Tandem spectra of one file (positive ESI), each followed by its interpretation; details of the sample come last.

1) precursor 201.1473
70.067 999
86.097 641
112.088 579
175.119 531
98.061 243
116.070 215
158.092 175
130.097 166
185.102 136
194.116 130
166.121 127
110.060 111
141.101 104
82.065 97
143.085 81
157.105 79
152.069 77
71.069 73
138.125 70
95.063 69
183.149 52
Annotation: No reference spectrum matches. No formula scored well. Low-mass fragments fit 158.092 C6H12N3O2+, 130.097 C5H12N3O+. tR 189 s.

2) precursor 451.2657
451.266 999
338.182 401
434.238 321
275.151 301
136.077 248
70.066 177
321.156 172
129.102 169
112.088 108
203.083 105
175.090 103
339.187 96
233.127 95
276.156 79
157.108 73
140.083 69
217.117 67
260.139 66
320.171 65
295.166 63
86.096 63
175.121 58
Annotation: [M+H]+ of C21H34N6O5; a weak lead is Arg-Tyr-Ile, CCC(C)C(NC(=O)C(Cc1ccc(O)cc1)NC(=O)C(N)CCCN=C(N)N)C(=O)O or something close to it. Class: Polypeptides. Estimated probability 0.51. tR 190 s.
Peak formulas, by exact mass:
451.266 precursor
434.238 C21H32N5O5+
338.182 C15H24N5O4+
321.156 C15H21N4O4+
320.171 C15H22N5O3+
295.166 C15H23N2O4+
275.151 C14H19N4O2+
260.139 C14H18N3O2+
157.108 C6H13N4O+
140.083 C6H10N3O+
136.077 C8H10NO+
129.102 C6H13N2O+
112.088 C5H10N3+
86.096 C5H12N+

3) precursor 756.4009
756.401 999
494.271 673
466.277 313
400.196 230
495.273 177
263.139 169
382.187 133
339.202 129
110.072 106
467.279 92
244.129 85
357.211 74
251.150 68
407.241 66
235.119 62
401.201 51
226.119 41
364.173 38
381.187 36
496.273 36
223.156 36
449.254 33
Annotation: C36H54N9O9+; most likely C36H53N9O9 as [M+H]+. No structure assigned. Estimated probability 0.78. tR 193 s.
Peak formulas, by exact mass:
756.401 precursor
263.139 C14H19N2O3+
226.119 C10H16N3O3+
223.156 C11H19N4O+
Candidates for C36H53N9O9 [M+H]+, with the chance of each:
CCC(C)C(NC(=O)C(CCCCN)NC(=O)C(N)CC(=O)O)C(=O)NC(Cc1cnc[nH]1)C(=O)N1CCCC1C(=O)NC(Cc1ccccc1)C(=O)O 0.35
CC(C)CC(NC(=O)C(CCCCN)NC(=O)C(N)CC(=O)O)C(=O)NC(Cc1cnc[nH]1)C(=O)N1CCCC1C(=O)NC(Cc1ccccc1)C(=O)O (in silico) 0.03
something else 0.62

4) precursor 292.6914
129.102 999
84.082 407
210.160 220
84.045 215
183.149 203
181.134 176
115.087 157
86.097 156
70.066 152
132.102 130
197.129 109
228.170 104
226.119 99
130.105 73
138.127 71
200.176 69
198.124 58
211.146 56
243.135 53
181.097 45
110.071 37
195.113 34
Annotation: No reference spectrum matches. No formula scored well. Low-mass fragments fit 86.097 C5H12N+, 84.082 C5H10N+, 84.045 C4H6NO+. Possible markers: 86.097 (leucine or isoleucine immonium), 84.082 (lysine or pipecolate immonium), 84.045 (glutamate or glutamine fragment). tR 194 s.

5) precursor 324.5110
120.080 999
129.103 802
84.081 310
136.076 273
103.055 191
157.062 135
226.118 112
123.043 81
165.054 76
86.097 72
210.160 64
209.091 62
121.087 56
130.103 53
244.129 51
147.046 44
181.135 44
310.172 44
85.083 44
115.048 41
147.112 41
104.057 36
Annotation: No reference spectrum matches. No formula scored well. Low-mass fragments fit 120.080 C8H10N+, 103.055 C8H7+, 86.097 C5H12N+, 84.081 C5H10N+. Possible markers: 120.080 (phenylalanine immonium), 84.081 (lysine or pipecolate immonium). tR 195 s.

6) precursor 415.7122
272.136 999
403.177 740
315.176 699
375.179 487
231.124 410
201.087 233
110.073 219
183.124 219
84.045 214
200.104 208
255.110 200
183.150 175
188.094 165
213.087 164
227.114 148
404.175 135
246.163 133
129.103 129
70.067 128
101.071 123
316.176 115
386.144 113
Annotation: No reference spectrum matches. No formula scored well. Low-mass fragments fit 129.103 C6H13N2O+, 101.071 C4H9N2O+, 84.045 C4H6NO+. Possible markers: 84.045 (glutamate or glutamine fragment). tR 195 s.

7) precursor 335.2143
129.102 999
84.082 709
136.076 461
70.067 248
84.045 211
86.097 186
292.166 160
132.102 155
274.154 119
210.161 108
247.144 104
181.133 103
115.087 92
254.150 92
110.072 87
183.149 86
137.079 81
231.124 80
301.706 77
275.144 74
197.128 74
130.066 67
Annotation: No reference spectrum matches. No formula scored well. Low-mass fragments fit 132.102 C6H14NO2+, 130.066 C9H8N+, 115.087 C5H11N2O+, 86.097 C5H12N+, 84.082 C5H10N+, 84.045 C4H6NO+. Possible markers: 86.097 (leucine or isoleucine immonium), 84.082 (lysine or pipecolate immonium), 84.045 (glutamate or glutamine fragment). tR 196 s.

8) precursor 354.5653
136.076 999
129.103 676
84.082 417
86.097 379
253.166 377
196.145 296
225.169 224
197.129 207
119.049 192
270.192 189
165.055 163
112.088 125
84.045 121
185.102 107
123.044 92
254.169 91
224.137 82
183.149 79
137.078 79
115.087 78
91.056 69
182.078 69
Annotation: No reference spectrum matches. No formula scored well. Low-mass fragments fit 129.103 C6H13N2O+, 115.087 C5H11N2O+, 84.045 C4H6NO+. tR 197 s.

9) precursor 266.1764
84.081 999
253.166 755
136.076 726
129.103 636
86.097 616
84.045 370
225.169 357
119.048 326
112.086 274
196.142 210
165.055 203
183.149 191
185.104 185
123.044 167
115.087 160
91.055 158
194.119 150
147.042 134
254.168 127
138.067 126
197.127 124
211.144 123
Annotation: Best ion formula, uncertain: C15H24NO3+. Estimated probability 0.56. tR 198 s.
Peak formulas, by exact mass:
253.166 C14H23NO3+•
165.055 C9H9O3+
138.067 C8H10O2+•
136.076 C8H10NO+
123.044 C7H7O2+
119.048 C8H7O+
91.055 C7H7+
86.097 C5H12N+
84.081 C5H10N+
84.045 C4H6NO+

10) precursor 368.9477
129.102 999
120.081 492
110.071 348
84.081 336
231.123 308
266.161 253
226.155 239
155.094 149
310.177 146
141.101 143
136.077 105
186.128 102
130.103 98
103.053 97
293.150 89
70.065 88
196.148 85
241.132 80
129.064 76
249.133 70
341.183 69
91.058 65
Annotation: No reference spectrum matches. No formula scored well. Low-mass fragments fit 120.081 C8H10N+, 84.081 C5H10N+, 70.065 C4H8N+. Possible markers: 120.081 (phenylalanine immonium), 84.081 (lysine or pipecolate immonium). tR 199 s.

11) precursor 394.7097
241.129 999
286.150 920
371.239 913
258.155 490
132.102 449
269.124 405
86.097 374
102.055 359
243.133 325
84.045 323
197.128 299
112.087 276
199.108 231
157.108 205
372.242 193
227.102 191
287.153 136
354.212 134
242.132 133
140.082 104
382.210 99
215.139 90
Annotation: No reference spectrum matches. No formula scored well. Low-mass fragments fit 157.108 C6H13N4O+, 102.055 C4H8NO2+, 86.097 C5H12N+, 84.045 C4H6NO+. Possible markers: 86.097 (leucine or isoleucine immonium), 84.045 (glutamate or glutamine fragment). tR 200 s.

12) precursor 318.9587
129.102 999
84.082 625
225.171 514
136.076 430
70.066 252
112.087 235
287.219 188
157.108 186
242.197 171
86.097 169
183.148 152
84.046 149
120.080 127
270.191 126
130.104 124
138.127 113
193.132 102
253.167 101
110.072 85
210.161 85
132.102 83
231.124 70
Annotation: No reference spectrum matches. No formula scored well. Low-mass fragments fit 86.097 C5H12N+, 84.082 C5H10N+. Possible markers: 86.097 (leucine or isoleucine immonium), 84.082 (lysine or pipecolate immonium). tR 201 s.

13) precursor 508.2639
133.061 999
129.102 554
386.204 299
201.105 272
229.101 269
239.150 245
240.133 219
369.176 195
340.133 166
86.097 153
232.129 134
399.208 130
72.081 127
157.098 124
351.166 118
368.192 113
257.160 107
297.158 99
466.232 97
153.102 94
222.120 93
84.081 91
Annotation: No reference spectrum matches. No formula scored well. Low-mass fragments fit 86.097 C5H12N+, 84.081 C5H10N+, 72.081 C4H10N+. Possible markers: 86.097 (leucine or isoleucine immonium). tR 201 s.

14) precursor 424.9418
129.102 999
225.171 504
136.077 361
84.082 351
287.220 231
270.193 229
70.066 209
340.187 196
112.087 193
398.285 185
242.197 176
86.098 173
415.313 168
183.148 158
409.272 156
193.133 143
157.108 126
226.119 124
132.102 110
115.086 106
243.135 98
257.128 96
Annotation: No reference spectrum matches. No formula scored well. Low-mass fragments fit 157.108 C6H13N4O+, 136.077 C8H10NO+, 115.086 C5H11N2O+, 84.082 C5H10N+. Possible markers: 136.077 (tyrosine immonium), 84.082 (lysine or pipecolate immonium). tR 201 s.

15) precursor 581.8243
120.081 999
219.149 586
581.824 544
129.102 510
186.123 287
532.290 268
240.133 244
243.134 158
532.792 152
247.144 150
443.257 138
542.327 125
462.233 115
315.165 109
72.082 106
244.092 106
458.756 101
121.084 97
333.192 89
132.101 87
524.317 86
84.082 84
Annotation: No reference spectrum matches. No formula scored well. Low-mass fragments fit 120.081 C8H10N+, 84.082 C5H10N+, 72.082 C4H10N+. Possible markers: 120.081 (phenylalanine immonium). tR 202 s.

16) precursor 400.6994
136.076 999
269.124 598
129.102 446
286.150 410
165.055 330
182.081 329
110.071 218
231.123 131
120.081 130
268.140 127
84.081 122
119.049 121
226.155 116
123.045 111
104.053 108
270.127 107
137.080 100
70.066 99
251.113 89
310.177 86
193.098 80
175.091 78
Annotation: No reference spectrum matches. No formula scored well. Low-mass fragments fit 129.102 C6H13N2O+, 123.045 C7H7O2+, 120.081 C8H10N+, 84.081 C5H10N+. tR 203 s.

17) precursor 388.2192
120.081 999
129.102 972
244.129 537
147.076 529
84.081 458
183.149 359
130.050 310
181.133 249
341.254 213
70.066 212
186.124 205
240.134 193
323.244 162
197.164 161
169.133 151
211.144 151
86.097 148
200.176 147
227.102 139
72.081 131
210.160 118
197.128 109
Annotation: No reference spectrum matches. Ranked ion formulas (unconfirmed): C16H30N5O6+, score 0.10. Low-mass fragments fit 147.076 C5H11N2O3+, 130.050 C5H8NO3+, 120.081 C8H10N+, 86.097 C5H12N+, 84.081 C5H10N+, 72.081 C4H10N+, 70.066 C4H8N+. Possible markers: 120.081 (phenylalanine immonium), 84.081 (lysine or pipecolate immonium), 70.066 (proline immonium). tR 204 s.

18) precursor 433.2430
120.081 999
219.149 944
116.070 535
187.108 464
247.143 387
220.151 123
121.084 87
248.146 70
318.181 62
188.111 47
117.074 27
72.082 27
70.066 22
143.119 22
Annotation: [M+H]+ of C22H32N4O5; a weak lead is CC(NC(=O)C(NC(=O)C(N)Cc1ccccc1)C(C)C)C(=O)N1CCCC1C(=O)O or something close to it. This scan alone may not settle the call. Estimated probability 0.52. tR 204 s.
Peak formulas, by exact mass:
318.181 C17H24N3O3+
247.143 C14H19N2O2+
219.149 C13H19N2O+
187.108 C8H15N2O3+
120.081 C8H10N+
116.070 C5H10NO2+
Candidates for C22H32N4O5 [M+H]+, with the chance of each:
CC(NC(=O)C(NC(=O)C(N)Cc1ccccc1)C(C)C)C(=O)N1CCCC1C(=O)O 0.52
something else 0.48

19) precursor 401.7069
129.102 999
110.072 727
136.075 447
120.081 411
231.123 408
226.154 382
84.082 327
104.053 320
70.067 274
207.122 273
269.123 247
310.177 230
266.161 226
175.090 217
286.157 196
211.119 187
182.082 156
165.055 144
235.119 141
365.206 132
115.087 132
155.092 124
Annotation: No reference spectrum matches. No formula scored well. Low-mass fragments fit 155.092 C6H11N4O+, 120.081 C8H10N+, 115.087 C5H11N2O+, 84.082 C5H10N+. Possible markers: 120.081 (phenylalanine immonium), 84.082 (lysine or pipecolate immonium). tR 204 s.

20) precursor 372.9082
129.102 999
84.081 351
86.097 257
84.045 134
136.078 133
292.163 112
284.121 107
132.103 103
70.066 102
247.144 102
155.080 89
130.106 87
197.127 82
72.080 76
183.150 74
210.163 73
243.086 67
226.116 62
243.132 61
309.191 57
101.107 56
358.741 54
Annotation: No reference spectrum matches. No formula scored well. Low-mass fragments fit 101.107 C5H13N2+, 86.097 C5H12N+, 84.081 C5H10N+, 84.045 C4H6NO+, 72.080 C4H10N+, 70.066 C4H8N+. Possible markers: 86.097 (leucine or isoleucine immonium), 84.081 (lysine or pipecolate immonium). tR 206 s.

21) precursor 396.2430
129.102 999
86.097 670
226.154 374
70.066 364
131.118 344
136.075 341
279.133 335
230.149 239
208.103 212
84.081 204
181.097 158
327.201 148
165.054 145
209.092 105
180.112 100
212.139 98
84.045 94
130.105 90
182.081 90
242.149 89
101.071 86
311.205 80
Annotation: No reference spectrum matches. No formula scored well. Low-mass fragments fit 101.071 C4H9N2O+, 86.097 C5H12N+, 84.081 C5H10N+, 84.045 C4H6NO+. Possible markers: 86.097 (leucine or isoleucine immonium), 84.081 (lysine or pipecolate immonium). tR 207 s.

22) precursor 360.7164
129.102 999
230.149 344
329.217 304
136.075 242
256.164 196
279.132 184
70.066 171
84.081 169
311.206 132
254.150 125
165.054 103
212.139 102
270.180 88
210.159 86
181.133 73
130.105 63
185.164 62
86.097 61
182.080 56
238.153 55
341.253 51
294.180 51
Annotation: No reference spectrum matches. No formula scored well. Low-mass fragments fit 86.097 C5H12N+, 84.081 C5H10N+, 70.066 C4H8N+. Possible markers: 84.081 (lysine or pipecolate immonium), 70.066 (proline immonium). tR 207 s.

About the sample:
Source given for the study: food metagenome
Instrument: maXis
Study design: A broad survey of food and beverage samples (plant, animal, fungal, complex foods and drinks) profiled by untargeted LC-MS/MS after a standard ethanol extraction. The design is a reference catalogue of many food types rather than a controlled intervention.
This injection: method: C18 reverse phase UHPLC, ESI positive, Bruker maXis impact HD; setting: solid material, frozen; material: Cheese_cow_semi_hard_or_soft; extract: ethanol-water (19:1)
Data set: GFOP - Food - Beverage - Data set 1
Tags: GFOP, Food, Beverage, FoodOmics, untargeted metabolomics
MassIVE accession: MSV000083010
